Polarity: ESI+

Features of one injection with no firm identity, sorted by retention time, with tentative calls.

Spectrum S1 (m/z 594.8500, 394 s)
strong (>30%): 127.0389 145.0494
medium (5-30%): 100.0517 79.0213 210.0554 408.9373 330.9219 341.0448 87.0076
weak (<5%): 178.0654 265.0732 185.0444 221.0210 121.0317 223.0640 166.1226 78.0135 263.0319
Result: Fragments with one fitting formula: 145.0494 C6H9O4+, 127.0389 C6H7O3+, 87.0076 C3H3O3+.

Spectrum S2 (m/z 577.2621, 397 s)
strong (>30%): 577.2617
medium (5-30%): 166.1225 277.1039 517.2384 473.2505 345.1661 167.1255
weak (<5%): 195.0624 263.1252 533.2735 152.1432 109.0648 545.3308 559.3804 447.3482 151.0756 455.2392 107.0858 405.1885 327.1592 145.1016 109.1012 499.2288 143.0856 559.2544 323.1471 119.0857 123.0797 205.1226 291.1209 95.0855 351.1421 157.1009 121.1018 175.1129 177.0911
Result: Fragments with one fitting formula: 166.1225 C10H16NO+, 157.1009 C12H13+, 152.1432 C10H18N+, 151.0756 C9H11O2+, 143.0856 C11H11+, 119.0857 C9H11+, 109.1012 C8H13+, 109.0648 C7H9O+, 107.0858 C8H11+, 95.0855 C7H11+.

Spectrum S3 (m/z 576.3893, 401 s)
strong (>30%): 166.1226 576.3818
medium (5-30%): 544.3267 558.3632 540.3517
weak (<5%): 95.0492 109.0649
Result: Fragments with one fitting formula: 166.1226 C10H16NO+.

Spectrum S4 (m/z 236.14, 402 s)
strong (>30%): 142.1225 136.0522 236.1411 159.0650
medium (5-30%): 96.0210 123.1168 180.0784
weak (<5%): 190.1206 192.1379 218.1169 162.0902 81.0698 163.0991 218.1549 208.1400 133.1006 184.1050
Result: Fragments with one fitting formula: 142.1225 C8H16NO+, 123.1168 C9H15+.

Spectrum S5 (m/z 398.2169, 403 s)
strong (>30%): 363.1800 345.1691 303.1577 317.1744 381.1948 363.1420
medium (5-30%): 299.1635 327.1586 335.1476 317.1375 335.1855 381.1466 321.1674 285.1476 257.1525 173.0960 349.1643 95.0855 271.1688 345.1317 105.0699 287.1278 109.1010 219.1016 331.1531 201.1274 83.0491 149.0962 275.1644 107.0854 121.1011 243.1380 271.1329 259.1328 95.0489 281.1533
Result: Fragments with one fitting formula: 149.0962 C10H13O+, 121.1011 C9H13+, 109.1010 C8H13+, 107.0854 C8H11+, 105.0699 C8H9+, 95.0855 C7H11+, 95.0489 C6H7O+, 83.0491 C5H7O+.

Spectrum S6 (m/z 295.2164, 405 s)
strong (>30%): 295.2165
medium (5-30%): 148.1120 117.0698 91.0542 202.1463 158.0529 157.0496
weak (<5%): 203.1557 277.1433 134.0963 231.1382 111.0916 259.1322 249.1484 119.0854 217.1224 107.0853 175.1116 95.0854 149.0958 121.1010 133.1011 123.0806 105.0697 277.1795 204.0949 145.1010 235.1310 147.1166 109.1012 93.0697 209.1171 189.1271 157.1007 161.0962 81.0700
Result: Possibly a dimer of the ion at 148.1120. Fragments with one fitting formula: 148.1120 C10H14N+, 147.1166 C11H15+, 134.0963 C9H12N+, 121.1010 C9H13+, 119.0854 C9H11+, 117.0698 C9H9+, 111.0916 C6H11N2+, 109.1012 C8H13+, 107.0853 C8H11+, 105.0697 C8H9+, 95.0854 C7H11+, 93.0697 C7H9+, 91.0542 C7H7+. Possible markers: 91.0542 (benzyl or tropylium).

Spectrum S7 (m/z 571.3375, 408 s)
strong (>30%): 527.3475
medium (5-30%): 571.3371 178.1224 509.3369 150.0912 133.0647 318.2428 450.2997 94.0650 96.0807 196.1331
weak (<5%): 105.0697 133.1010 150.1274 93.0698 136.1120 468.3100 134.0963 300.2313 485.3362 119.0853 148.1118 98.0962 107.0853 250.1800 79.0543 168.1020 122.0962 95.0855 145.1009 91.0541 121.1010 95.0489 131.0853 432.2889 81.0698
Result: Fragments with one fitting formula: 150.0912 C9H12NO+, 96.0807 C6H10N+, 94.0650 C6H8N+.

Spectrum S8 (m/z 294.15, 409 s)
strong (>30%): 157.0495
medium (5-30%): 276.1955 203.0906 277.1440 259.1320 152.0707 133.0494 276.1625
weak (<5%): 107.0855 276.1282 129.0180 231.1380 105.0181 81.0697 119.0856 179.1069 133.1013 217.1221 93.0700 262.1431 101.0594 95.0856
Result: Fragments with one fitting formula: 133.0494 C5H9O4+.
